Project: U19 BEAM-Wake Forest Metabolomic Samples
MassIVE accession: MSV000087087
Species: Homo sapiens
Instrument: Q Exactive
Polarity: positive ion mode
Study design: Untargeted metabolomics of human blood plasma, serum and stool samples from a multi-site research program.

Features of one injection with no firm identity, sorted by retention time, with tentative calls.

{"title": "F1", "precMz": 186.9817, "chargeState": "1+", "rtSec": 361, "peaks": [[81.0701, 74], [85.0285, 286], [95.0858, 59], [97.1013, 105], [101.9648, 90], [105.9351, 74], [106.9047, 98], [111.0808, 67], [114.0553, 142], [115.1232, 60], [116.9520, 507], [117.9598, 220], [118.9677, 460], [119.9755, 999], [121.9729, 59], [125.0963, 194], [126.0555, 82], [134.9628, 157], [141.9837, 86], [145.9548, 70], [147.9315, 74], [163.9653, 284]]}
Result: Reads as inorganic or metal-containing ion. (p = 0.80)

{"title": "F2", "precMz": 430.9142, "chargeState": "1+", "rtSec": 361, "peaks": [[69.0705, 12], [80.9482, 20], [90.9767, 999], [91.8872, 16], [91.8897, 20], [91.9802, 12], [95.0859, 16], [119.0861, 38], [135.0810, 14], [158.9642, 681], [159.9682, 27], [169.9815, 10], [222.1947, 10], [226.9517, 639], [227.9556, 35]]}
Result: Reads as salt cluster ion (C6H6O12Na7+). (p = 0.84)

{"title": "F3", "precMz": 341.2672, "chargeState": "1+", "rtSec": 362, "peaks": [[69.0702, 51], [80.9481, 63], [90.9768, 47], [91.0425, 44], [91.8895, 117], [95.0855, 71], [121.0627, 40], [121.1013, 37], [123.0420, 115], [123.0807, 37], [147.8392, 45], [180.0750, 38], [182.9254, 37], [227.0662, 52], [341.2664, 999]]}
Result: The ion is C18H38NaO4+. Another ion of the same compound would help confirm this.

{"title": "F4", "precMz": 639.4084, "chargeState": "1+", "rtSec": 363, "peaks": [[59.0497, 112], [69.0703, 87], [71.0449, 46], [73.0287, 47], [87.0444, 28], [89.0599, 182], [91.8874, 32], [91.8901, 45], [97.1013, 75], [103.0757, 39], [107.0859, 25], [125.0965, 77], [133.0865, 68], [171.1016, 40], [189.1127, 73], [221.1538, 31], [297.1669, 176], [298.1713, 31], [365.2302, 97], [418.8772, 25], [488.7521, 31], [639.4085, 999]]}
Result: Assigned ions: 365.2302 C19H34NaO5+, 89.0599 C4H9O2+, 69.0703 C5H9+, 59.0497 C3H7O+. Ion formula probably C33H60NaO10+. (p = 0.66)

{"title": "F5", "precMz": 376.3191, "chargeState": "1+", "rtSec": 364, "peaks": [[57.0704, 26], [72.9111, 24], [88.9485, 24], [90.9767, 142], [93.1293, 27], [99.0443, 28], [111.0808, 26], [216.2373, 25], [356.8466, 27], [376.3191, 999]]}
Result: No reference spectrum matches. No confident formula. Low-mass fragments fit 111.0808 C7H11O+, 99.0443 C5H7O2+, 57.0704 C4H9+.

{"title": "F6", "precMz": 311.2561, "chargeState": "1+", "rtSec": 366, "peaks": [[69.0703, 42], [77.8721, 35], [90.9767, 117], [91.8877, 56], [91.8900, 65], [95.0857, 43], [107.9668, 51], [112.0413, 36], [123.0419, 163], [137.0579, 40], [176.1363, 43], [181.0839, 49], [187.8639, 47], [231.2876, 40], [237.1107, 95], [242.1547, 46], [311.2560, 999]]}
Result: The ion is C17H36NaO3+. Another ion of the same compound would help confirm this.

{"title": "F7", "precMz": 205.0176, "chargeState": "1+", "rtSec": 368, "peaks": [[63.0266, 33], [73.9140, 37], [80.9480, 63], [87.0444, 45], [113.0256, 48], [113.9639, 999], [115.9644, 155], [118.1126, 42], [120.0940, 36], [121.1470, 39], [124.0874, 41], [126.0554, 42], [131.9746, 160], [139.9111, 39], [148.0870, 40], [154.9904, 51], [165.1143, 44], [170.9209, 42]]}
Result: Reads as inorganic or metal-containing ion. (p = 0.80)

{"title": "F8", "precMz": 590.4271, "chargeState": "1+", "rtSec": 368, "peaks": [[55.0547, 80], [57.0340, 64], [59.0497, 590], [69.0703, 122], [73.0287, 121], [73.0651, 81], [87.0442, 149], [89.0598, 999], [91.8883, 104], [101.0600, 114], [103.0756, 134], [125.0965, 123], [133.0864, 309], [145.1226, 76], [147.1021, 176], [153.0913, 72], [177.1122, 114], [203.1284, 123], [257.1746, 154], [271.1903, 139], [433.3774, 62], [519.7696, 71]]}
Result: Likely formula C31H56O9 ([M+NH4]+, ion C31H60NO9+). (p = 0.71).
Candidates for C31H56O9 [M+NH4]+, with the chance of each: CCCCCCCCCc1ccc(OCCOCCOCCOCCOCCOCCOCCOCCO)cc1: 0.39; other: 0.61

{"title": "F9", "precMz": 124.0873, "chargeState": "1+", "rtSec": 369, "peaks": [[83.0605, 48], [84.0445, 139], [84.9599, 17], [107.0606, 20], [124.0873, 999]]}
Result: Fragments: 107.0606 C6H7N2+, 83.0605 C4H7N2+. Ion formula probably C6H10N3+.

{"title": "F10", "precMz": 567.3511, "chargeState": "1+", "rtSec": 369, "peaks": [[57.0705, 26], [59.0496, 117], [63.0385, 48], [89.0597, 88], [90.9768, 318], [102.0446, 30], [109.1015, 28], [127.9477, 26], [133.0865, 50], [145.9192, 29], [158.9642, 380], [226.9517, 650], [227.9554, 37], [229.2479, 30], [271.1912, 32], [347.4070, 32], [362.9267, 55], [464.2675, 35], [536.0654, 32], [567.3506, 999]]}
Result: Ion formula probably C29H52NaO9+. This scan alone may not settle the call. Much of the strong signal is not assigned to this ion.

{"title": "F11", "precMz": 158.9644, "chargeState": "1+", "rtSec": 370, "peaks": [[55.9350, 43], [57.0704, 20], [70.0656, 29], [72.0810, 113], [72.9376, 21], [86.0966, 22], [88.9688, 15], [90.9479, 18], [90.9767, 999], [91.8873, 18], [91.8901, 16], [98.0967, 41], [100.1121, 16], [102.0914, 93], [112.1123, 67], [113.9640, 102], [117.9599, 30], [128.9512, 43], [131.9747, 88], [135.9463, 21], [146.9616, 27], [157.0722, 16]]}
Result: Reads as inorganic or metal-containing ion. This scan alone may not settle the call. (p = 0.78)

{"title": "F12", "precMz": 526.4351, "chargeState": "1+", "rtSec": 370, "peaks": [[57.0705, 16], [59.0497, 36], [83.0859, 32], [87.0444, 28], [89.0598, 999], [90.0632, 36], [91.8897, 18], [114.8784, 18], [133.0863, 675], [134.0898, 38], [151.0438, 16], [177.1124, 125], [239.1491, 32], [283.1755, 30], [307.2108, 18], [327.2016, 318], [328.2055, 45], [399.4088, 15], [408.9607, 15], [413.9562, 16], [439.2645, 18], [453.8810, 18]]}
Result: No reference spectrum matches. No confident formula. Low-mass fragments fit 133.0863 C6H13O3+, 89.0598 C4H9O2+. Possible markers: 133.0863 (polyethylene glycol unit), 89.0598 (polyethylene glycol unit).

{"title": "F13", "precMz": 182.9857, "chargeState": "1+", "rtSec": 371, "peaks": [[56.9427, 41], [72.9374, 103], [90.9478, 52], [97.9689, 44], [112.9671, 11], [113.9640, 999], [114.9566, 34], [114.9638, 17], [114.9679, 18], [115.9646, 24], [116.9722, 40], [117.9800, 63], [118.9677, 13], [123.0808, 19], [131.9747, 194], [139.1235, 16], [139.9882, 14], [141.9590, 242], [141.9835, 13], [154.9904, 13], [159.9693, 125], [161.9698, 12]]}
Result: Reads as inorganic or metal-containing ion. (p = 0.80)

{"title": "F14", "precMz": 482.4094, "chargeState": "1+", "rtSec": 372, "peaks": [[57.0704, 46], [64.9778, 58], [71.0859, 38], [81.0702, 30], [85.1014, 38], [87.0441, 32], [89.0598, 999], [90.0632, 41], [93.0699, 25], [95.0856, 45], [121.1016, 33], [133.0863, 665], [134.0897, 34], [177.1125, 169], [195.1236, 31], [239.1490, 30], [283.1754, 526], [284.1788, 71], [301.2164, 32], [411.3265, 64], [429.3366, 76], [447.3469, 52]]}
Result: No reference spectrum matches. No confident formula. Low-mass fragments fit 133.0863 C6H13O3+, 89.0598 C4H9O2+. Possible markers: 133.0863 (polyethylene glycol unit), 89.0598 (polyethylene glycol unit).

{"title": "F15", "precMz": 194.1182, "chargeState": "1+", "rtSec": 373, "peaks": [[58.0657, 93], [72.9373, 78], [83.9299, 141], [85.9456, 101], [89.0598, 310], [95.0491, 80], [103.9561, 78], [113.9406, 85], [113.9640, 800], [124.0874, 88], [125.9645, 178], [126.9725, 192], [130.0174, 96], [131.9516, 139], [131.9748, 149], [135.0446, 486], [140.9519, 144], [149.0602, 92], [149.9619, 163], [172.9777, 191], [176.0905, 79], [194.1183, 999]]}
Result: Ion formula probably C11H16NO2+. The call may need more than this one scan. Much of the strong signal is not assigned to this ion.

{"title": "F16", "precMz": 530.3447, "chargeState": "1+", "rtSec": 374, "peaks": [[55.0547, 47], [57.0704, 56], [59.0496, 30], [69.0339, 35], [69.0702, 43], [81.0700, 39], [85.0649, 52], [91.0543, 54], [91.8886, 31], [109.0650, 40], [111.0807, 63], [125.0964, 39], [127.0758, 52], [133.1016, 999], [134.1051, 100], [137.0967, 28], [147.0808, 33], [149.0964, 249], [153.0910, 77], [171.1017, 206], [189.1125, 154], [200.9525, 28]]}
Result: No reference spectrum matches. Ranked ion formulas (unconfirmed): C26H48N3O8+ (97% of fragment height). Low-mass fragments fit 171.1017 C9H15O3+, 149.0964 C10H13O+, 133.1016 C10H13+, 111.0807 C7H11O+, 57.0704 C4H9+.

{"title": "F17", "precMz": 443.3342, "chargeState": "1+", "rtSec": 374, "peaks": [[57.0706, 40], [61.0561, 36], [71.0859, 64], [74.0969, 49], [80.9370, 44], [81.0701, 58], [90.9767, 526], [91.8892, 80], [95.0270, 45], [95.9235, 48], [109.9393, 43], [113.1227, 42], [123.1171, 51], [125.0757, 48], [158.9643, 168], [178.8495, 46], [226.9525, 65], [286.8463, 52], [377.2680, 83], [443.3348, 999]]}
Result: Ion formula probably C23H48NaO6+. Another ion of the same compound would help confirm this.

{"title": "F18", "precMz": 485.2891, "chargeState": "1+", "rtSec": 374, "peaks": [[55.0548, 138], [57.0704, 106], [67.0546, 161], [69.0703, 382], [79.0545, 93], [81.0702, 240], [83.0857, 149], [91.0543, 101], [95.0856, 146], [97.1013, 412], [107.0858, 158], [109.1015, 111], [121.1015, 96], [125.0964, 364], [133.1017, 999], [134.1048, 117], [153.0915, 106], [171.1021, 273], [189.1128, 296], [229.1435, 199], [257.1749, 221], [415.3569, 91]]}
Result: [M+H]+ of C29H40O6, probably CCCc1ccc(C2OC(C(O)CO)C3OC(c4ccc(CCC)cc4)OC(CCC)C3O2)cc1. This scan alone may not settle the call. (p = 0.76).
Candidates for C29H40O6 [M+H]+, with the chance of each: CCCc1ccc(C2OC(C(O)CO)C3OC(c4ccc(CCC)cc4)OC(CCC)C3O2)cc1: 0.76; other: 0.24

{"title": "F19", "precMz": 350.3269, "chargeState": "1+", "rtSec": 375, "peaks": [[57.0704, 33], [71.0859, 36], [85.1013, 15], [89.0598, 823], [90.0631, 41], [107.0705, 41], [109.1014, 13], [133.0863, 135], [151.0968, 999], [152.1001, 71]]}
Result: Tentatively 2-[2-(2-tridecoxyethoxy)ethoxy]ethanol, CCCCCCCCCCCCCOCCOCCOCCO or a related isomer (C19H40O4, [M+NH4]+). Likely class: Organooxygen compounds. (p = 0.50).
Candidates for C19H40O4 [M+NH4]+, with the chance of each: 2-[2-(2-tridecoxyethoxy)ethoxy]ethanol, CCCCCCCCCCCCCOCCOCCOCCO: 0.50; 2-[2-(2-tridecan-2-yloxyethoxy)ethoxy]ethanol, CCCCCCCCCCCC(C)OCCOCCOCCO: 0.09; other: 0.41

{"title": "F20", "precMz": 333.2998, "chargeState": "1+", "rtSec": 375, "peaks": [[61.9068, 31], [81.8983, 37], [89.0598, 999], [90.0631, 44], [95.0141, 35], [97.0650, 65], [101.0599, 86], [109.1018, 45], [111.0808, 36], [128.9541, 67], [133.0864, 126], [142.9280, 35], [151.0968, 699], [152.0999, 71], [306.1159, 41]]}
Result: Tentatively 2-[2-(2-tridecoxyethoxy)ethoxy]ethanol, CCCCCCCCCCCCCOCCOCCOCCO or a related isomer (C19H40O4, [M+H]+). Likely class: Organooxygen compounds. (p = 0.69).
Candidates for C19H40O4 [M+H]+, with the chance of each: 2-[2-(2-tridecoxyethoxy)ethoxy]ethanol, CCCCCCCCCCCCCOCCOCCOCCO: 0.69; other: 0.31

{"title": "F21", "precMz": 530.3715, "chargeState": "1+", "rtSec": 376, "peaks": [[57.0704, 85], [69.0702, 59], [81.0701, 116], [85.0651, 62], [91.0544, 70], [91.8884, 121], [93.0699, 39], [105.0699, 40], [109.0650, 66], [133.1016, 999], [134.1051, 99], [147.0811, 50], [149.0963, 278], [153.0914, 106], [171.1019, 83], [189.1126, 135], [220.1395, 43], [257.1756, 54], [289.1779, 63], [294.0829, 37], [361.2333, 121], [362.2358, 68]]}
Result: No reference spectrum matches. No confident formula. Low-mass fragments fit 153.0914 C9H13O2+, 149.0963 C10H13O+, 133.1016 C10H13+, 81.0701 C6H9+, 57.0704 C4H9+.

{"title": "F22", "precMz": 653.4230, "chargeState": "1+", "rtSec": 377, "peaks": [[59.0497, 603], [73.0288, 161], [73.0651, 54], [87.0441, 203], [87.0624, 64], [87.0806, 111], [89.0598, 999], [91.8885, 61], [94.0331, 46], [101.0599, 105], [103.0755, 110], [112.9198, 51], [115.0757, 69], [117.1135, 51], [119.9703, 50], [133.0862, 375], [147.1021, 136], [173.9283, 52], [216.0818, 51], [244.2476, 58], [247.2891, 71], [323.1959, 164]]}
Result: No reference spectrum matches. No confident formula. Low-mass fragments fit 133.0862 C6H13O3+, 89.0598 C4H9O2+, 87.0441 C4H7O2+, 73.0288 C3H5O2+, 59.0497 C3H7O+. Possible markers: 133.0862 (polyethylene glycol unit), 89.0598 (polyethylene glycol unit).
